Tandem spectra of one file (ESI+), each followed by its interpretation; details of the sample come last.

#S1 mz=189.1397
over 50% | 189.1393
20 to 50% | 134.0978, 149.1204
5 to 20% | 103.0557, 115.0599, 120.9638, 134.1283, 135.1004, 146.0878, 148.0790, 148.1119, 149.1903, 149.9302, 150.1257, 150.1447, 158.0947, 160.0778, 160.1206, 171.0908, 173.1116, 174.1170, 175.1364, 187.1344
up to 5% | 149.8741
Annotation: Tentative composition C12H17N2+. Observed at 800 s.

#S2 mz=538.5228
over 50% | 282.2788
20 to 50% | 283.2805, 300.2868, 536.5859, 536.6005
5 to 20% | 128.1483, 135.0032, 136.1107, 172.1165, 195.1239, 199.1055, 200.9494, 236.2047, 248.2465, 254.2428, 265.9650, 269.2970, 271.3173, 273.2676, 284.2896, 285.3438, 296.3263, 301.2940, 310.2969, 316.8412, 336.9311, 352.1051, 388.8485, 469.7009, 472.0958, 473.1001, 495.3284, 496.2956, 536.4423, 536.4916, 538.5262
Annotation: Tentative composition C34H68NO3+. Observed at 801 s.

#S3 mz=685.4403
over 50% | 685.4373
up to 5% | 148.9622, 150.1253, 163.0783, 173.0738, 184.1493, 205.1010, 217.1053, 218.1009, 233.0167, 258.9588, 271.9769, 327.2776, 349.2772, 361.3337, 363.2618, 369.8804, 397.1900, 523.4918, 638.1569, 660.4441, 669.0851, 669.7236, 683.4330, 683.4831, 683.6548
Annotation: Tentative composition C42H63NaO4P+. Another ion of the same compound would help confirm this. Observed at 796 s.

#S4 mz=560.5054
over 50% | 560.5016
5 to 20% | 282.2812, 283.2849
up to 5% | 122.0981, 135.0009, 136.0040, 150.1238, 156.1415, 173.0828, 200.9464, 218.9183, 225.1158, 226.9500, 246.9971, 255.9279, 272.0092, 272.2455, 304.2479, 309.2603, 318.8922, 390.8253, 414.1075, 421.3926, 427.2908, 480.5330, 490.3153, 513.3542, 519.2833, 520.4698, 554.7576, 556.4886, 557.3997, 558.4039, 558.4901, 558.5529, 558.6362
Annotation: Composition C34H67NNaO3+; not identified further. Another ion of the same compound would help confirm this. Observed at 802 s.

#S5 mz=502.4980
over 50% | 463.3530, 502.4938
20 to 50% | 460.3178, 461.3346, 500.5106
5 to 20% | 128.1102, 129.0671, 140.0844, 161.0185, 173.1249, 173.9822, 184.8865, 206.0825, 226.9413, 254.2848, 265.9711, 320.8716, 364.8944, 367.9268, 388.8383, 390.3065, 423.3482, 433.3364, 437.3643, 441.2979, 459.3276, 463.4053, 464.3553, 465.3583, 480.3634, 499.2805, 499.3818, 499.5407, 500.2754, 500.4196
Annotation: Tentative composition C32H65NNaO+. Another ion of the same compound would help confirm this. Some main peaks are unassigned, so the spectrum may be mixed. Observed at 825 s.

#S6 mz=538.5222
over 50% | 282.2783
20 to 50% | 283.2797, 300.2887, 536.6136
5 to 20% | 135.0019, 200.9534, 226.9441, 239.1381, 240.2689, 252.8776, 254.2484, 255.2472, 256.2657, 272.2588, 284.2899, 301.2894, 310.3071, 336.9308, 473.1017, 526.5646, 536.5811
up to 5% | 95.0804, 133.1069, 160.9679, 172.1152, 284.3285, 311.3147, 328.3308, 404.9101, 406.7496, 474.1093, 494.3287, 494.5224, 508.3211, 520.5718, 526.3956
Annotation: Tentatively the lipid Cer 34:1;O2 (C34H67NO3, [M+H]+). Observed at 807 s.
Assigned peaks: 240.2689: C16H34N+; 254.2484: C16H32NO+; 256.2657: C16H34NO+; 272.2588: C16H34NO2+; 282.2783: C18H36NO+; 284.3285: C19H42N+; 300.2887: C18H38NO2+; 310.3071: C20H40NO+

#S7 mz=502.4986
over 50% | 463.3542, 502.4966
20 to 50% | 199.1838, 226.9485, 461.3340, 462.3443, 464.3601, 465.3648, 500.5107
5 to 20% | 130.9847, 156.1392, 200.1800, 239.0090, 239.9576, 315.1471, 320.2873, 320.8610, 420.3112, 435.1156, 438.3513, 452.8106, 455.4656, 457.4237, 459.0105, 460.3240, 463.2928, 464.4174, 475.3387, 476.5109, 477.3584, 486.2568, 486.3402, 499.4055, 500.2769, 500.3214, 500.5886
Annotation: Tentative composition C32H65NNaO+. Another ion of the same compound would help confirm this. Some main peaks are unassigned, so the spectrum may be mixed. Observed at 827 s.

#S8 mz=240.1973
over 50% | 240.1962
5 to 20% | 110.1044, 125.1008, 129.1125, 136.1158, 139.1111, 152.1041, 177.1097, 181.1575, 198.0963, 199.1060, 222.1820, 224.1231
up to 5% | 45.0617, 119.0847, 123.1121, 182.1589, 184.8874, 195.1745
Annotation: Tentative composition C14H26NO2+. A better scan would help confirm this. Observed at 818 s.

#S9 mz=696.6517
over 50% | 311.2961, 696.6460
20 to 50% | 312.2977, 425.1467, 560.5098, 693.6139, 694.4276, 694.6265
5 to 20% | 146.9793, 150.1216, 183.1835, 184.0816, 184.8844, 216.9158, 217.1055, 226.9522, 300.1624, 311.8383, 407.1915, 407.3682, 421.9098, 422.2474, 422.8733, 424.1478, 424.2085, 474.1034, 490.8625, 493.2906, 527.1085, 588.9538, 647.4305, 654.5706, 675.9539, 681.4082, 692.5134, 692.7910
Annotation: Tentative composition C43H86NO5+. Some main peaks are unassigned, so the spectrum may be mixed. Observed at 813 s.

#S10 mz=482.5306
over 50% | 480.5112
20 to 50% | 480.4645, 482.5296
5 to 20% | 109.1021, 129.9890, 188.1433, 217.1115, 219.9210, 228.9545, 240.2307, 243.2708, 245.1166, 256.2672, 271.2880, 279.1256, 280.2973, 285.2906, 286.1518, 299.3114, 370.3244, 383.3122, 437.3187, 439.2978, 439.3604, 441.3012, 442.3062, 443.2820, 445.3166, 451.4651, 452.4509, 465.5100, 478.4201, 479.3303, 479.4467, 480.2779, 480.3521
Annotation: Tentative formulas, best first: C32H68NO+ (26% of fragment height). Low-mass fragments fit 109.1021 C8H13+. Observed at 830 s.

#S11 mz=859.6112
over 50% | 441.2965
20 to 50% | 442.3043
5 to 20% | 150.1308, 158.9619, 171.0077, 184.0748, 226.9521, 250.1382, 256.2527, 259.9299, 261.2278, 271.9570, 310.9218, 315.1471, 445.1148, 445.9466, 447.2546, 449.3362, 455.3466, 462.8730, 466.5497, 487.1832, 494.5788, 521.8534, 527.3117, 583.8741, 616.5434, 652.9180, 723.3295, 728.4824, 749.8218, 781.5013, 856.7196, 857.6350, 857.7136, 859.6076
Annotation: Composition C52H84NaO8+; not identified further. A better scan would help confirm this. Observed at 814 s.
Assigned peaks: 527.3117: C33H44NaO4+; 859.6076: precursor

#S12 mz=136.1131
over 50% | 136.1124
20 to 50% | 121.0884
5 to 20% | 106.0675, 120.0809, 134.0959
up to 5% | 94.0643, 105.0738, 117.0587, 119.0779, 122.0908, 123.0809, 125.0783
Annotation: Composition C9H14N+; not identified further. A better scan would help confirm this. Observed at 807 s.
Assigned peaks: 94.0643: C6H8N+ (C3H6 lost); 120.0809: C8H10N+ (CH4 lost); 136.1124: precursor

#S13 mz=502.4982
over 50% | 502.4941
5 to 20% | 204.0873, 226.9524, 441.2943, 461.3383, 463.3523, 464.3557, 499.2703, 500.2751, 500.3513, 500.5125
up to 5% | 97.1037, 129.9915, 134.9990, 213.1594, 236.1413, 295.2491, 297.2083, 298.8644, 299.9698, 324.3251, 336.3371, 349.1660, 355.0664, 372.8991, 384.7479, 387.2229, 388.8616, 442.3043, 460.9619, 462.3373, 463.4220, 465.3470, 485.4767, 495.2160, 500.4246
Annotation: Tentative composition C32H65NNaO+. Another ion of the same compound would help confirm this. Observed at 819 s.

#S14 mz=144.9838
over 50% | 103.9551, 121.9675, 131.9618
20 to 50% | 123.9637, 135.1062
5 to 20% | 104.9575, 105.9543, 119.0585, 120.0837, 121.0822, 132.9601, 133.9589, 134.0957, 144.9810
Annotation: Likely inorganic or metal-containing ion. Observed at 833 s.

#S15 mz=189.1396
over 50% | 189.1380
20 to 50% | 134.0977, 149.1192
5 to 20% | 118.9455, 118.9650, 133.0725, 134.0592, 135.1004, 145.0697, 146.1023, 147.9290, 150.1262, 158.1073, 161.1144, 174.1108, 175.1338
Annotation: Composition C12H17N2+; not identified further. A better scan would help confirm this. Observed at 807 s.

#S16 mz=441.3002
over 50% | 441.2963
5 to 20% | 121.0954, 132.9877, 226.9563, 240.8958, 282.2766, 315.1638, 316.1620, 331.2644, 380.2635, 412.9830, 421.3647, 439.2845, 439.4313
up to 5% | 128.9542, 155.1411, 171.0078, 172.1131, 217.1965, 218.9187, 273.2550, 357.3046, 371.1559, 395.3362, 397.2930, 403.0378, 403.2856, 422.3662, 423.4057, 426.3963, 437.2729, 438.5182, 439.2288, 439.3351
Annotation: Tentative composition C26H42NaO4+. Another ion of the same compound would help confirm this. Observed at 811 s.

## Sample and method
Species: Streptococcus mutans
Mass spectrometer: maXis
Sample: material: biofilm extract
Project: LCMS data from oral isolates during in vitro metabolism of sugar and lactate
Keywords: oral bacteria
